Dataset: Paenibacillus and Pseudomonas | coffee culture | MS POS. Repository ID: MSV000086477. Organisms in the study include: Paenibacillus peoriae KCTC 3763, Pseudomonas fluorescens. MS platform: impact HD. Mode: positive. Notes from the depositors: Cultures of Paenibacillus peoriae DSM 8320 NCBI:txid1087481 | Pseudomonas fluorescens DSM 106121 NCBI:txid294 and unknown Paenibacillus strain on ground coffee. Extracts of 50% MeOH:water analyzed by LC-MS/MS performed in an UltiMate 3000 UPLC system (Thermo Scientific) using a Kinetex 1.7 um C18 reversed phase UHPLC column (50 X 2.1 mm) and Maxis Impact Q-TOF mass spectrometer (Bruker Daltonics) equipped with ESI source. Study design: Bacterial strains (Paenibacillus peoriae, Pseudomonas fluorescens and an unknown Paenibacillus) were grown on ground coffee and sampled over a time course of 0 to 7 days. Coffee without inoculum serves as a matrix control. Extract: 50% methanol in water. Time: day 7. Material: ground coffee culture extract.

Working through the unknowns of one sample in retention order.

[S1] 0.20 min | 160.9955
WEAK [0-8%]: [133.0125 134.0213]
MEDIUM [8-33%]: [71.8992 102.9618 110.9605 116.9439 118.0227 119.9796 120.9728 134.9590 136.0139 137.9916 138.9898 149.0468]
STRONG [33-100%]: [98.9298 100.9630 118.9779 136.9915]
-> Likely inorganic or metal-containing ion. (p = 0.80)

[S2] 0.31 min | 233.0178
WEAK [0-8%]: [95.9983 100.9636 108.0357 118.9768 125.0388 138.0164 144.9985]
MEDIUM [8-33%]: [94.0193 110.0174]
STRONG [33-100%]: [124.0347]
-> Ranked ion formulas (unconfirmed): C13H10ClS+ (score 0.08, explains 41%).

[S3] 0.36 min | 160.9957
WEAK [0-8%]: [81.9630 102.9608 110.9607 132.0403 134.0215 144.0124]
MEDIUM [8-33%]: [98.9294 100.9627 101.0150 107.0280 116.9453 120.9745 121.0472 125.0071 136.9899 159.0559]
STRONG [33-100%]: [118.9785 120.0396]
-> Likely inorganic or metal-containing ion. A better scan would help confirm this. (p = 0.64)

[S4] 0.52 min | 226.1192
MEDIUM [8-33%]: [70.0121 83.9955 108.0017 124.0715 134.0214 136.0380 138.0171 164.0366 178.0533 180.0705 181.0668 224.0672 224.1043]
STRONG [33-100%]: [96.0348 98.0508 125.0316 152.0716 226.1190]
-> Tentative composition C10H16N3O3+. Much of the strong signal is not assigned to this ion.

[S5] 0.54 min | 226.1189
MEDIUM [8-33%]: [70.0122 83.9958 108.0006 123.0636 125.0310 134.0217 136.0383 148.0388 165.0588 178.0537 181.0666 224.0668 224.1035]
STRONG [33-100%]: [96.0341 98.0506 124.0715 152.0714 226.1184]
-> Tentative composition C10H16N3O3+.

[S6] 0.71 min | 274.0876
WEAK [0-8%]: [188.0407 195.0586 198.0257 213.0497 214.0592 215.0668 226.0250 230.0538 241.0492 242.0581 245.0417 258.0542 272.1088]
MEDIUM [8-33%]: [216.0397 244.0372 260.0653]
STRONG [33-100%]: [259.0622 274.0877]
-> Ranked ion formulas (unconfirmed): C18H12NO2+ (score 0.38, explains 27%); C10H16N3O4S+ (score 0.24, explains 52%).

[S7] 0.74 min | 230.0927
WEAK [0-8%]: [137.0221 144.0444 154.0299 172.0433 201.0455 214.0592]
MEDIUM [8-33%]: [216.0708]
STRONG [33-100%]: [200.0423 215.0678 [C11H9N3O2+•] 230.0932 [C12H12N3O2+ (precursor)]]
-> Tentative composition C12H12N3O2+. (p = 0.66)

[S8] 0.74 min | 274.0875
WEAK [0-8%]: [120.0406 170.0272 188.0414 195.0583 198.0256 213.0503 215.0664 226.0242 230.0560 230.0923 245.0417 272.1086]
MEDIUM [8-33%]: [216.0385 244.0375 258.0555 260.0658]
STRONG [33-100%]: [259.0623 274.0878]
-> Ranked ion formulas (unconfirmed): C10H16N3O4S+ (score 0.29, explains 49%).

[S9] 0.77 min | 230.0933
WEAK [0-8%]: [126.9986 137.0214 144.0440 154.0292 172.0442 201.0466 214.0603]
MEDIUM [8-33%]: [200.0423 216.0707]
STRONG [33-100%]: [215.0675 [C11H9N3O2+•] 230.0929 [C12H12N3O2+ (precursor)]]
-> Tentative composition C12H12N3O2+. (p = 0.66)

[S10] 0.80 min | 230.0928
WEAK [0-8%]: [83.9952 126.9985 137.0226 154.0305 172.0436 201.0459 214.0594]
MEDIUM [8-33%]: [216.0707]
STRONG [33-100%]: [200.0421 215.0677 [C11H9N3O2+•] 230.0931 [C12H12N3O2+ (precursor)]]
-> Tentative composition C12H12N3O2+. (p = 0.66)

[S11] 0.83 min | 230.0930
WEAK [0-8%]: [154.0300 172.0432 182.0287 201.0452 214.0590]
MEDIUM [8-33%]: [216.0710]
STRONG [33-100%]: [200.0422 215.0675 [C11H9N3O2+•] 230.0931 [C12H12N3O2+ (precursor)]]
-> Tentative composition C12H12N3O2+. (p = 0.66)

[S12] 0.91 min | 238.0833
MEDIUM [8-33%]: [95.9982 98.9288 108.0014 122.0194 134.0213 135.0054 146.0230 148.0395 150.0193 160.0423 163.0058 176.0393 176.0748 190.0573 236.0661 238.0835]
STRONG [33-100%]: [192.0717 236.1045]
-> Tentative composition C10H12N3O4+. Another ion of the same compound would help confirm this. Much of the strong signal is not assigned to this ion.

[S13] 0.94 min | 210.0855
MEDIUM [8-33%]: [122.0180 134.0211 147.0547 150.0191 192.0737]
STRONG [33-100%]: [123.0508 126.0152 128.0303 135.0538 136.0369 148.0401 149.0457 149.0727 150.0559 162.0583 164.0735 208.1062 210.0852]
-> Neutral losses: H2O to 192.0737, C2H5NO2 to 135.0538.

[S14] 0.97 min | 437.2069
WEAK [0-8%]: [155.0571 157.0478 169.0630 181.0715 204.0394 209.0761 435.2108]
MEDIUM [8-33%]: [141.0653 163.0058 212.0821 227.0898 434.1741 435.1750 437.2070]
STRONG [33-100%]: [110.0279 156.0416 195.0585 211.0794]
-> By mass alone: 141.0653 C6H9N2O2+.

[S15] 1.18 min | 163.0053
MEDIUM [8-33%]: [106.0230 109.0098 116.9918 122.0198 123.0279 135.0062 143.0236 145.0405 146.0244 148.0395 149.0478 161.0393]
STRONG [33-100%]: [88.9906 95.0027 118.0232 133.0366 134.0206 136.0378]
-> Likely metal adduct ion. (p = 0.54)
